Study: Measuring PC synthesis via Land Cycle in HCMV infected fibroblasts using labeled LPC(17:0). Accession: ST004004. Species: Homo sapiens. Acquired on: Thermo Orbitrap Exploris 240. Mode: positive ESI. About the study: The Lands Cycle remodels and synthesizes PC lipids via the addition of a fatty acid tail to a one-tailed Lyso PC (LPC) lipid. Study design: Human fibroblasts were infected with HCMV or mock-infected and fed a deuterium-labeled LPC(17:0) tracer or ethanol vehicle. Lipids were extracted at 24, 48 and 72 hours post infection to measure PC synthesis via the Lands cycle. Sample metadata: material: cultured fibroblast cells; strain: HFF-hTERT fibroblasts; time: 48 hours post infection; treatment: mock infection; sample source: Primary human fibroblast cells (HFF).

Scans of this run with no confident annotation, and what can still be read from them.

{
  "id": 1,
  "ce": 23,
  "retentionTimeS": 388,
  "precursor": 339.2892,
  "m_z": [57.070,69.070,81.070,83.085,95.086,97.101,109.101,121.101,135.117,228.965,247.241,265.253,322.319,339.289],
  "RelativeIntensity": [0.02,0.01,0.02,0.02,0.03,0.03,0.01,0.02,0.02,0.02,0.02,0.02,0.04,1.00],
  "annotation": ["C4H9+","C5H9+","C6H9+","C6H11+","C7H11+","C7H13+","C8H13+","C9H13+","C10H15+","","","C18H33O+ (C3H6O2 lost)","","C21H39O3+ precursor"]
}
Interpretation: Composition C21H39O3+; not identified further. Confidence 1.00.

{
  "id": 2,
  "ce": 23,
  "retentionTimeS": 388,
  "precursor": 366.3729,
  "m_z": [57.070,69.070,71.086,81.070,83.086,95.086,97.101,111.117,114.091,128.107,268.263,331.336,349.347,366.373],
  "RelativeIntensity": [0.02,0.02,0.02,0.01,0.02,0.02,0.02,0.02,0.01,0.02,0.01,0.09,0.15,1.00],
  "annotation": ["C4H9+","C5H9+","C5H11+","C6H9+","C6H11+","C7H11+","C7H13+","C8H15+","C6H12NO+","C7H14NO+","C17H34NO+ (C7H14 lost)","C24H43+ (H2O + NH3 lost)","C24H45O+ (NH3 lost)","C24H48NO+ precursor"]
}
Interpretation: Tentatively the lipid FA 24:1 amide (C24H47NO, [M+H]+). Confidence 0.52.

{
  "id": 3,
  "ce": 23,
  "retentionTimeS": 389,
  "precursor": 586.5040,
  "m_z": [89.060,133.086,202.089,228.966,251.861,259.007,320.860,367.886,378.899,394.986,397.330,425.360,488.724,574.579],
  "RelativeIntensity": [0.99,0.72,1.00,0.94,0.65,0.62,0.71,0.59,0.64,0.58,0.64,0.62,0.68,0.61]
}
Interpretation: Ion formula probably C34H68NO6+. Some main peaks are unassigned, so the spectrum may be mixed.

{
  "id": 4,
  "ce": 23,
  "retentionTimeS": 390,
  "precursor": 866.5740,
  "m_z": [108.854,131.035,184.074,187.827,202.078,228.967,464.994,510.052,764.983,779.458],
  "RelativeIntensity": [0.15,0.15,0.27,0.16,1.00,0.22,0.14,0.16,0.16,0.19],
  "annotation": ["","C5H7O4+","C5H15NO4P+","","","","","","",""]
}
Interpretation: Ion formula probably C44H85NO13P+. Class: Glycerophospholipids. Another ion of the same compound would help confirm this. Confidence 0.88.

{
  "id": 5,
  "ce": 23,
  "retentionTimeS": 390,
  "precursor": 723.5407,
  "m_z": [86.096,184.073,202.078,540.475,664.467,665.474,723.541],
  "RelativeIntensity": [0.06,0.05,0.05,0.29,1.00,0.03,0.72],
  "annotation": ["C5H12N+","","","C34H63NNaO2+","C36H68NNaO6P+ (C3H9N lost)","","C39H77N2NaO6P+ precursor"]
}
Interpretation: Tentatively the lipid SM 34:2;O2 (C39H77N2O6P, [M+Na]+). Confidence 0.54.

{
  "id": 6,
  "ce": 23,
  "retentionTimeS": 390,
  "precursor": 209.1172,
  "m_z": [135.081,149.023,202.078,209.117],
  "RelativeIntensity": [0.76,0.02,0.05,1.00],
  "annotation": ["C9H11O+ (C3H6O2 lost)","","","C12H17O3+ precursor"]
}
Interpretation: Ion C12H17O3+, likely [M+H]+ of C12H16O3; structure open. Confidence 0.80.

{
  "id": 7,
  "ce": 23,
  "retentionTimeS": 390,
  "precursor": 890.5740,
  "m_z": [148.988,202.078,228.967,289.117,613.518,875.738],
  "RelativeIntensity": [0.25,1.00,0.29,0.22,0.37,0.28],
  "annotation": ["","","","","C40H69O4+",""]
}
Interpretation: Ion formula probably C46H85NO13P+. Another ion of the same compound would help confirm this. Confidence 0.88.

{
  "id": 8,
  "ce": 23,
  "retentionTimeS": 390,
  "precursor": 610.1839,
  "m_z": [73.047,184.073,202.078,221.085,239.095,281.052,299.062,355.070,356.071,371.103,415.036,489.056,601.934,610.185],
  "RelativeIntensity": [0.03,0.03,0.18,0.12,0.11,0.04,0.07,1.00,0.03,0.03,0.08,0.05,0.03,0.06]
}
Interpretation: Reads as siloxane background ion. Confidence 0.95.

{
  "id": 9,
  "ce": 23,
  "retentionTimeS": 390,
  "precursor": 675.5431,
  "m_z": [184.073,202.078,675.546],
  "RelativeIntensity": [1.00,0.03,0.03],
  "annotation": ["C5H15NO4P+","","C37H76N2O6P+ precursor"]
}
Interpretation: Ion C37H76N2O6P+, likely [M+H]+ of C37H75N2O6P; structure open. Confidence 0.90.

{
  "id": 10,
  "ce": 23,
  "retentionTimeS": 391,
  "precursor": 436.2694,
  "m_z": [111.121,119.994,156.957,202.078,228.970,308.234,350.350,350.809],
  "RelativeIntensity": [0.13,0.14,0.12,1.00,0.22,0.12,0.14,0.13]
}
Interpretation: Ranked ion formulas (unconfirmed): C24H38NO6+ (37% of fragment height). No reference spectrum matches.

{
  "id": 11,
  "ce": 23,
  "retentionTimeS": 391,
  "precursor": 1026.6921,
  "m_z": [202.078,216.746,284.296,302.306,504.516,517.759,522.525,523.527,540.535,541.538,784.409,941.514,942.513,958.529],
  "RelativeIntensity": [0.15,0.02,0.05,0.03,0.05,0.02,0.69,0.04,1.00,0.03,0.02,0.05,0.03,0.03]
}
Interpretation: Composition C52H100NO18+; not identified further. Some main peaks are unassigned, so the spectrum may be mixed.

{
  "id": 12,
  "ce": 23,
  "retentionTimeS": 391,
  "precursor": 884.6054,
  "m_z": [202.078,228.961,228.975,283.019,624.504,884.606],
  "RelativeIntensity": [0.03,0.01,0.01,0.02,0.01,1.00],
  "annotation": ["C16H10+•","","","","C33H70NO9+","C46H87NNaO13+ precursor"]
}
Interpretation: Tentatively the lipid Hex2Cer 34:1;O2 (C46H87NO13, [M+Na]+). Another ion of the same compound would help confirm this. Confidence 0.62.

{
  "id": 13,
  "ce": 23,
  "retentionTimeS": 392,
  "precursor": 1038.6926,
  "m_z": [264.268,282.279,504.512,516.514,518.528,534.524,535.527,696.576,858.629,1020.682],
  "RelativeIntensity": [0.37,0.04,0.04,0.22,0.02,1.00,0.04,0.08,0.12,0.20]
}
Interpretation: Composition C53H100NO18+; not identified further. Some main peaks are unassigned, so the spectrum may be mixed.

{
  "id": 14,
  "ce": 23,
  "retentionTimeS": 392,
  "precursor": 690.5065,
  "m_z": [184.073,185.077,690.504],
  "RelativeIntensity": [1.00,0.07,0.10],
  "annotation": ["C5H15NO4P+","","C37H73NO8P+ precursor"]
}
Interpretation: Ion C37H73NO8P+, likely [M+H]+ of C37H72NO8P; structure open. Confidence 0.78.

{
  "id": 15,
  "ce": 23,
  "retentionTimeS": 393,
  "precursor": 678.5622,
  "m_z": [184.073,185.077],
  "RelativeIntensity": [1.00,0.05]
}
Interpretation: Likely the lipid SM 32:0;O2 (C37H77N2O6P, [M+H]+). The selected precursor is its M+1 isotope peak. Confidence 0.77. The spectrum may be mixed.

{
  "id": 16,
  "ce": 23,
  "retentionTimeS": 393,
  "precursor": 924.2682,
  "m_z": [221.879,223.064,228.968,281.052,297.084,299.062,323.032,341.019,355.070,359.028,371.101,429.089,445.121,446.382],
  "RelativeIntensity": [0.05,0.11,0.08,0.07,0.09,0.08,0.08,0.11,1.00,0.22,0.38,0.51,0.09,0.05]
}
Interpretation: Reads as siloxane background ion. Confidence 0.95.

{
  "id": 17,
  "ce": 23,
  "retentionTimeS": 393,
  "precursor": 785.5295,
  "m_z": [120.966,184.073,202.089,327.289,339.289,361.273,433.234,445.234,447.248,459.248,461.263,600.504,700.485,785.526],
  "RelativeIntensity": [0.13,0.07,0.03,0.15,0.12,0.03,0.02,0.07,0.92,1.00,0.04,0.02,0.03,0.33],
  "annotation": ["","","","C20H39O3+","C21H39O3+","","","","C20H41NaO7P+","C21H41NaO7P+","C21H43NaO7P+","","","C41H79NaO10P+ precursor"]
}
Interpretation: Ion formula probably C41H79NaO10P+.

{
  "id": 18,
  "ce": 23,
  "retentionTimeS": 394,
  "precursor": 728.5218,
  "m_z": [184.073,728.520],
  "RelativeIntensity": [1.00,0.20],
  "annotation": ["C5H15NO4P+","C40H75NO8P+ precursor"]
}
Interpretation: Ion C40H75NO8P+, likely [M+H]+ of C40H74NO8P; structure open. Confidence 0.89.

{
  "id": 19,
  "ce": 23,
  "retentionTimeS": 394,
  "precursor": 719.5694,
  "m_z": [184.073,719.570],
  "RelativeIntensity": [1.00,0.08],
  "annotation": ["C5H15NO4P+","C39H80N2O7P+ precursor"]
}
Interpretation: Ion C39H80N2O7P+, likely [M+H]+ of C39H79N2O7P; structure open. Confidence 0.82.

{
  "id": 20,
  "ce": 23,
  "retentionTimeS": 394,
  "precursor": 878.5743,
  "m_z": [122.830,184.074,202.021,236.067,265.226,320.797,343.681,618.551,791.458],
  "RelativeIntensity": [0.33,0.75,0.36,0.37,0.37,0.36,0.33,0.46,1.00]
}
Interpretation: Ion formula probably C45H85NO13P+. Another ion of the same compound would help confirm this.

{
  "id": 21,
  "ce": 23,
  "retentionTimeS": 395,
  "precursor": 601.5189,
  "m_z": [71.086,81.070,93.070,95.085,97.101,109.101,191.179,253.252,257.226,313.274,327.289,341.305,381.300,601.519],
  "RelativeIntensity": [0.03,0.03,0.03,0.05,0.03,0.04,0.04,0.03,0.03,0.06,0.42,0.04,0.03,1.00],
  "annotation": ["C5H11+","C6H9+","C7H9+","C7H11+","C7H13+","C8H13+","C14H23+","C17H33O+","C19H29+","C19H37O3+","C20H39O3+","C21H41O3+","C23H41O4+","C39H69O4+ precursor"]
}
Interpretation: Ion formula probably C39H69O4+. Confidence 0.75.

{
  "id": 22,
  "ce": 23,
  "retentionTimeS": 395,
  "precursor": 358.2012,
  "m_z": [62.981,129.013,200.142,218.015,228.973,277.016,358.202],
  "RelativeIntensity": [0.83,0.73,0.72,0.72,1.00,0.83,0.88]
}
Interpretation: Ion formula probably C21H28NO4+. A better scan would help confirm this.

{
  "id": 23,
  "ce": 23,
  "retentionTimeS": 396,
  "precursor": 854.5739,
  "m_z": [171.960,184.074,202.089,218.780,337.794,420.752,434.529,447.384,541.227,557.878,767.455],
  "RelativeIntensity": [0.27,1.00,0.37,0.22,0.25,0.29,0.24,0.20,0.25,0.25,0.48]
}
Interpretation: Ion formula probably C43H85NO13P+. A better scan would help confirm this.

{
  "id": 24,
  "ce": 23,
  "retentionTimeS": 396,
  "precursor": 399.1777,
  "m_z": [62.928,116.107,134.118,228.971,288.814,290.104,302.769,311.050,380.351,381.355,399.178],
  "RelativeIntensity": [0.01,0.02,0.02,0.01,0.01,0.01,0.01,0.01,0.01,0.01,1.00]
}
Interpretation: No confident formula. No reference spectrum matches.

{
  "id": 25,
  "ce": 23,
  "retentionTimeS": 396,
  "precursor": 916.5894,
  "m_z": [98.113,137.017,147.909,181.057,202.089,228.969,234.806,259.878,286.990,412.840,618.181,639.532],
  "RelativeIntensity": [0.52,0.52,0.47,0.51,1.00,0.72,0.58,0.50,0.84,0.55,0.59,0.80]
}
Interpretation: Ion formula probably C48H87NO13P+. Another ion of the same compound would help confirm this.

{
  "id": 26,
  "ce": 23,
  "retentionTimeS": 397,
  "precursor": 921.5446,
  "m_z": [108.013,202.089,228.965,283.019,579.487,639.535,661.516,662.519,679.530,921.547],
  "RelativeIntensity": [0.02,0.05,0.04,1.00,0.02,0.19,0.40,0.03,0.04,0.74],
  "annotation": ["","","","C6H13NaO9P+","","C42H71O4+","","","","C48H83NaO13P+ precursor"]
}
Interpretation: Ion C48H83NaO13P+, likely [M+Na]+ of C48H83O13P; structure open. Confidence 0.87.

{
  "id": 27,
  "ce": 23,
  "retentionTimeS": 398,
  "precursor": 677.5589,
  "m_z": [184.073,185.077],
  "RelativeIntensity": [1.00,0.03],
  "annotation": ["C5H15NO4P+",""]
}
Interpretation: Likely the lipid SM 32:0;O2 (C37H77N2O6P, [M+H]+). Confidence 0.88.

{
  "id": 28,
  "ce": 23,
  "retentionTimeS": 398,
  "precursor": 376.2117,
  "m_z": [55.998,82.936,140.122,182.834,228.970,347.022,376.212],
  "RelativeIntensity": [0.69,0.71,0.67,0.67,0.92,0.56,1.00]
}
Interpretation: Ion formula probably C21H30NO5+. Another ion of the same compound would help confirm this. Some main peaks are unassigned, so the spectrum may be mixed.

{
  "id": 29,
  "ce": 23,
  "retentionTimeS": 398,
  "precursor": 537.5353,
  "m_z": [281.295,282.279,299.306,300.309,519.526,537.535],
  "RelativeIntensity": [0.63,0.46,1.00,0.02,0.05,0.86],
  "annotation": ["C18H37N2+","C18H36NO+","C18H39N2O+","","C34H67N2O+ (H2O lost)","C34H69N2O2+ precursor"]
}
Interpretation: [M+H]+ of C34H68N2O2; a weak lead is N-[2-(hexadecanoylamino)ethyl]hexadecanamide, CCCCCCCCCCCCCCCC(=O)NCCNC(=O)CCCCCCCCCCCCCCC or something close to it. Class: Fatty Acyls. Confidence 0.51.
Chance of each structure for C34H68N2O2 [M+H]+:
  0.28 N-[2-(hexadecanoylamino)ethyl]hexadecanamide, CCCCCCCCCCCCCCCC(=O)NCCNC(=O)CCCCCCCCCCCCCCC
  0.03 2-hexyl-N-[2-(2-hexyldecanoylamino)ethyl]decanamide, CCCCCCCCC(CCCCCC)C(=O)NCCNC(=O)C(CCCCCC)CCCCCCCC
  0.69 not listed
